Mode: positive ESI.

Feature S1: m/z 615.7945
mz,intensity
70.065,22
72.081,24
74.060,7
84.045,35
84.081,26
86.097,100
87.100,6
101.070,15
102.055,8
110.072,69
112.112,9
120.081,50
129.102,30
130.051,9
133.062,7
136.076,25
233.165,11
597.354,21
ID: Low-mass fragments fit 136.076 C8H10NO+, 130.051 C5H8NO3+, 129.102 C6H13N2O+, 120.081 C8H10N+, 112.112 C7H14N+, 110.072 C5H8N3+, 102.055 C4H8NO2+, 86.097 C5H12N+, 84.081 C5H10N+, 84.045 C4H6NO+, 74.060 C3H8NO+, 72.081 C4H10N+, 70.065 C4H8N+. Often a marker: 136.076 (tyrosine immonium), 120.081 (phenylalanine immonium), 110.072 (histidine immonium); isomers are possible. The spectrum may be mixed. Retention time: 459 s. Collision energy 32.

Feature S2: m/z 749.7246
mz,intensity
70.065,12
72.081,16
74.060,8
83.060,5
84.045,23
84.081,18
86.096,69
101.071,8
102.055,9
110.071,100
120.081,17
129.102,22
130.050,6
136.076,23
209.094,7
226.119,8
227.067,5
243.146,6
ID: Low-mass fragments fit 136.076 C8H10NO+, 130.050 C5H8NO3+, 129.102 C6H13N2O+, 120.081 C8H10N+, 110.071 C5H8N3+, 102.055 C4H8NO2+, 101.071 C4H9N2O+, 86.096 C5H12N+, 84.081 C5H10N+, 84.045 C4H6NO+, 83.060 C4H7N2+, 74.060 C3H8NO+, 72.081 C4H10N+, 70.065 C4H8N+. Often a marker: 136.076 (tyrosine immonium), 120.081 (phenylalanine immonium), 110.071 (histidine immonium); isomers are possible. Candidate ion formulas, none certain: C46H93N4O3+, score 0.10. The spectrum may be mixed. Retention time: 459 s. Collision energy 32.

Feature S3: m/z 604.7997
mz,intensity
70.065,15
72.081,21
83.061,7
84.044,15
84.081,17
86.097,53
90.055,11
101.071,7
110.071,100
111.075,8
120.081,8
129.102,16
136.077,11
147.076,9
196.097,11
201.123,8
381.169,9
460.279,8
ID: Low-mass fragments fit 147.076 C5H11N2O3+, 129.102 C6H13N2O+, 120.081 C8H10N+, 110.071 C5H8N3+, 101.071 C4H9N2O+, 90.055 C3H8NO2+, 86.097 C5H12N+, 84.081 C5H10N+, 84.044 C4H6NO+, 83.061 C4H7N2+, 72.081 C4H10N+, 70.065 C4H8N+. Often a marker: 110.071 (histidine immonium), 86.097 (leucine or isoleucine immonium), 84.081 (lysine or pipecolate immonium); isomers are possible. The spectrum may be mixed. Retention time: 459 s. Collision energy 32.

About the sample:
Mass spectrometer: Thermo Q Exactive HF-X Orbitrap
Sample metadata: run type: pooled QC; material: Seminal plasma; chromatography: Reversed phase; Acquity UPLC HSS T3 C18 (100 x 2.1mm, 1.8um)
Project: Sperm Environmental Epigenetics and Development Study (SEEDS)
